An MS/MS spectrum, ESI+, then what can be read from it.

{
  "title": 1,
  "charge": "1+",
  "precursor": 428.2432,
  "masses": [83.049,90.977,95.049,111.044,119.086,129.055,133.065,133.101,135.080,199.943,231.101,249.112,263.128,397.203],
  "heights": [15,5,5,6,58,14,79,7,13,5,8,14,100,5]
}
Best ion formula, uncertain: C25H34NO5+. (p = 0.75). Observed at 5.6 min.
Peaks: 83.049: C5H7O+ | 95.049: C6H7O+ | 111.044: C6H7O2+ | 119.086: C9H11+ | 129.055: C6H9O3+ | 133.065: C9H9O+ | 133.101: C10H13+ | 135.080: C9H11O+ | 231.101: C14H15O3+ (C11H19NO2 lost) | 249.112: C14H17O4+ (C11H17NO lost) | 263.128: C15H19O4+ (C10H15NO lost) | 397.203: C24H29O5+ (CH5N lost)

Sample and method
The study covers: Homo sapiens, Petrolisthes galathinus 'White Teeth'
Acquired on: Q Exactive
Extract: methanol-water (1:1)
Method: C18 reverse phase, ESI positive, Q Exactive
Project: phase2 1000 teeth
Tags: Teeth, Stains
